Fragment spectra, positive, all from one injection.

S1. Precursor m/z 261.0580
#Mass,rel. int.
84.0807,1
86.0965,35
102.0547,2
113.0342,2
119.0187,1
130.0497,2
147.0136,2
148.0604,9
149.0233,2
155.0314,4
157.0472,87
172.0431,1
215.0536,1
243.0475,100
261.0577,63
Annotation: Neutral losses: H2O to 243.0475. No confident formula. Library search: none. Eluted at 137 s.

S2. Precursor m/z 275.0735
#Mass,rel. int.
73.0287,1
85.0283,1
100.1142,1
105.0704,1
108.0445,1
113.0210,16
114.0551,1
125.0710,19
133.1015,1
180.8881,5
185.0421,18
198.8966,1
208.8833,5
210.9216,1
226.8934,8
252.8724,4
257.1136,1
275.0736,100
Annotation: Ion formula C9H16NaO8+; adduct and structure open. This scan alone may not settle the call. Eluted at 137 s.

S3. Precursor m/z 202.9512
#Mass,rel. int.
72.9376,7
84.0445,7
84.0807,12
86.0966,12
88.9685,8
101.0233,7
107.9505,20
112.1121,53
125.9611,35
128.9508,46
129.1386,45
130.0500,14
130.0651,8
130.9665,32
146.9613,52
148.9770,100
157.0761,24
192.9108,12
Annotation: Likely iron adduct ion: FeC4H5NO5+. Confidence 0.93. Eluted at 138 s.

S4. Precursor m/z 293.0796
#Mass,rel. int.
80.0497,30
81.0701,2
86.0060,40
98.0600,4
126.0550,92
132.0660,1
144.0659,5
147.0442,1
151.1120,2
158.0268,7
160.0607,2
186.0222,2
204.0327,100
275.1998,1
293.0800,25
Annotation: C10H17N2O6S+; most likely C10H16N2O6S as [M+H]+. No structure assigned. Class: Carboxylic acids and derivatives. Confidence 0.79. Eluted at 138 s.
Assigned peaks: 293.0800 = C10H17N2O6S+ precursor; 204.0327 = C7H10NO4S+ loss of C3H7NO2; 158.0268 = C6H8NO2S+; 144.0659 = C6H10NO3+; 126.0550 = C6H8NO2+; 86.0060 = C3H4NS+; 80.0497 = C5H6N+
Possible structures for C10H16N2O6S [M+H]+ (probability): NC(CSC1CC(C(=O)O)NC(C(=O)O)C1)C(=O)O (in silico) 16%; NC(CSC1CC(C(=O)O)NCC1C(=O)O)C(=O)O (in silico) 4%; none of these 80%

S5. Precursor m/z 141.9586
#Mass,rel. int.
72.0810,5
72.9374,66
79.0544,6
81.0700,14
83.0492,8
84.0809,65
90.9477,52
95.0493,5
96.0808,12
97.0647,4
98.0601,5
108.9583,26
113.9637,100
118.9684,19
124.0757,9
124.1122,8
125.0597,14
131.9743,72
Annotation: Likely inorganic or metal-containing ion. Confidence 0.80. Eluted at 138 s.

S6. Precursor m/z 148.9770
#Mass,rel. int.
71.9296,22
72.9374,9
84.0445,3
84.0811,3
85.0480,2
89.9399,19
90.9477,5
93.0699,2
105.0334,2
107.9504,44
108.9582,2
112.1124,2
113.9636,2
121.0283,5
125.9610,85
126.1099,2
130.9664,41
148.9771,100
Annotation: Likely iron adduct ion: FeC2H7NO3+. Confidence 0.97. Eluted at 139 s.

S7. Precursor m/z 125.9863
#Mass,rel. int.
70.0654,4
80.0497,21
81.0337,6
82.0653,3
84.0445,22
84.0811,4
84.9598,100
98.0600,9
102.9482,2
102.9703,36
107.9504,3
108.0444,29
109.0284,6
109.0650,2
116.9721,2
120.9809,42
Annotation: Likely calcium adduct ion: CaC3H4NO2+. Confidence 0.65. Eluted at 142 s.

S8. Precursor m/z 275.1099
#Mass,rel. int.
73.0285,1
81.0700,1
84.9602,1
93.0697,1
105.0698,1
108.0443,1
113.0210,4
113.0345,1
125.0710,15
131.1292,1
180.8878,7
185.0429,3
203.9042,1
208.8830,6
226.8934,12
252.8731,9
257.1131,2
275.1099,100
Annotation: Ion formula C10H20NaO7+; adduct and structure open. This scan alone may not settle the call. Eluted at 142 s.

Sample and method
Sample origin: Solanum lycopersicum
Acquired on: Q Exactive
Preparation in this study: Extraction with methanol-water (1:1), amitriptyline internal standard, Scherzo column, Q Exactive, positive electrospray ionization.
Time: 1 days post planting
Extract: methanol-water (1:1)
Material: Seedling
Method: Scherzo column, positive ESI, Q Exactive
Dataset: Tomato Endophyte Positive Mode
Tags: Tomato, Endophyte
